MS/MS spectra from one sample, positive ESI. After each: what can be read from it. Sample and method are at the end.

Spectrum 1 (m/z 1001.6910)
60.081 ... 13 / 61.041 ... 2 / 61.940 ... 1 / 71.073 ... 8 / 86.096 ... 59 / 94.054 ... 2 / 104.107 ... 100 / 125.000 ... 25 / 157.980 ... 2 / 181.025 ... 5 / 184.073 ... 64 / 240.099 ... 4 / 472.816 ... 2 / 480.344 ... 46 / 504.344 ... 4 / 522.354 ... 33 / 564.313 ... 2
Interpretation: Small ions: 104.107 C5H14NO+, 86.096 C5H12N+, 60.081 C3H10N+. Elutes at 7.8 min.

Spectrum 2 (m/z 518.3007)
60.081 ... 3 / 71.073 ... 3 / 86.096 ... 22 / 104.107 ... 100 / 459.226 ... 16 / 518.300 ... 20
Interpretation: C24H50KNO6P+; most likely C24H50NO6P as [M+K]+. No structure assigned. Class: Glycerophospholipids. This ion alone may not settle the call. Elutes at 7.8 min.
Assigned peaks: 86.096: C5H12N+; 104.107: C5H14NO+; 459.226: C21H41KO6P+ loss of C3H9N; 518.300: precursor

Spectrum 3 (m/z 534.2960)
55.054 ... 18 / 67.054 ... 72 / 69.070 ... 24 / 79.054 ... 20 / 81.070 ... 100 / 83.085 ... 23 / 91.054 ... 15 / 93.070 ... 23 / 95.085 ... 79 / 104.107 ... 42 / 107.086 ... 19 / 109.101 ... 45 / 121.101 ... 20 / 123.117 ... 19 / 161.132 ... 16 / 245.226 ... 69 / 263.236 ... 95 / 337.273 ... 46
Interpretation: Likely the lipid LPC 16:0 (C24H50NO7P, [M+K]+). This scan alone may not settle the call. Elutes at 7.8 min.
Assigned peaks: 55.054: C4H7+; 67.054: C5H7+; 69.070: C5H9+; 79.054: C6H7+; 81.070: C6H9+; 83.085: C6H11+; 91.054: C7H7+; 93.070: C7H9+; 95.085: C7H11+; 104.107: C5H14NO+; 107.086: C8H11+; 109.101: C8H13+; 121.101: C9H13+; 123.117: C9H15+; 161.132: C12H17+; 245.226: C18H29+; 263.236: C18H31O+; 337.273: C21H37O3+ loss of C3H13KNO4P

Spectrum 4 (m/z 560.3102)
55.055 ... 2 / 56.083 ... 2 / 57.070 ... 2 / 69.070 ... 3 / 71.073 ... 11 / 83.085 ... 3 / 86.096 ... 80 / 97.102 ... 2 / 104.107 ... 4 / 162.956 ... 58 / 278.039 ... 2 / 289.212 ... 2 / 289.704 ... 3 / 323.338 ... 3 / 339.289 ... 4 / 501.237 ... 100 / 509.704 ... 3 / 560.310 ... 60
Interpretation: Likely the lipid LPC 18:1 (C26H52NO7P, [M+K]+). Elutes at 7.7 min.
Assigned peaks: 86.096: C5H12N+; 162.956: C2H5KO4P+; 501.237: C23H43KO7P+ loss of C3H9N; 560.310: precursor

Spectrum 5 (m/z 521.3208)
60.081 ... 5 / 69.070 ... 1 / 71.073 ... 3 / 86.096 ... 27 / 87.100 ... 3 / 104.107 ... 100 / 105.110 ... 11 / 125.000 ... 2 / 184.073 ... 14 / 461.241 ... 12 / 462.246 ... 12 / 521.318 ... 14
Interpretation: Neutral losses: C3H9N to 462.246. Small ions: 104.107 C5H14NO+, 86.096 C5H12N+. Elutes at 7.8 min.

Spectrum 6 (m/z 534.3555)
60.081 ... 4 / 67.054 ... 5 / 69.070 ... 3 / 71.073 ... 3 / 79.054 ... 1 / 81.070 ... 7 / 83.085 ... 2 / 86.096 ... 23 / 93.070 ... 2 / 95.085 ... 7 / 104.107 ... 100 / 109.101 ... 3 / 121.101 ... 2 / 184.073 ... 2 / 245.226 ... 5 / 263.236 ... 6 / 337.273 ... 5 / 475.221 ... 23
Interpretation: Tentatively the lipid LPC 19:2 (C27H52NO7P, [M+H]+). This spectrum alone may not be enough to confirm it. Elutes at 7.8 min.
Assigned peaks: 67.054: C5H7+; 81.070: C6H9+; 86.096: C5H12N+; 95.085: C7H11+; 104.107: C5H14NO+; 245.226: C18H29+; 263.236: C18H31O+; 337.273: C21H37O3+ loss of C6H16NO4P

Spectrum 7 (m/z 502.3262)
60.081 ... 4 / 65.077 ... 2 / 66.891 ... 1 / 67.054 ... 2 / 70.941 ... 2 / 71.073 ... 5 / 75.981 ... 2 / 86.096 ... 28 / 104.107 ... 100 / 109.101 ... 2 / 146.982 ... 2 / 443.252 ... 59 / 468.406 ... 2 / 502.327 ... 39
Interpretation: C24H50NNaO6P+; most likely C24H50NO6P as [M+Na]+. No structure assigned. Class: Glycerophospholipids. Elutes at 7.8 min.
Assigned peaks: 60.081: C3H10N+; 86.096: C5H12N+; 104.107: C5H14NO+; 443.252: C21H41NaO6P+ loss of C3H9N; 502.327: precursor

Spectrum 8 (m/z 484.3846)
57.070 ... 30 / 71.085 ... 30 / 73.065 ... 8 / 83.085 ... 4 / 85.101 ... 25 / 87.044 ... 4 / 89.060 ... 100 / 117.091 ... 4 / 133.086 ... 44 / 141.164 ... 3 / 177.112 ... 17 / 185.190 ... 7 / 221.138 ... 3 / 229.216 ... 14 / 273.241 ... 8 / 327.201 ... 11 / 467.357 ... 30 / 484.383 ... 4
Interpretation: [M+NH4]+ of C24H50O8; a weak lead is CCCCCCCCCCOCCOCCOCCOCCOCCOCCOCCO or something close to it. Class: Organooxygen compounds. Elutes at 7.7 min.
Chance of each structure for C24H50O8 [M+NH4]+: CCCCCCCCCCOCCOCCOCCOCCOCCOCCOCCO (68%); not listed (32%)
Assigned peaks: 57.070: C4H9+; 71.085: C5H11+; 73.065: C4H9O+; 85.101: C6H13+; 89.060: C4H9O2+; 133.086: C6H13O3+; 177.112: C8H17O4+; 185.190: C12H25O+; 229.216: C14H29O2+; 327.201: C14H31O8+ loss of C10H23N; 467.357: C24H51O8+ loss of NH3; 484.383: precursor

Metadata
Sample origin: Mus musculus
Acquired on: Q Exactive
Title: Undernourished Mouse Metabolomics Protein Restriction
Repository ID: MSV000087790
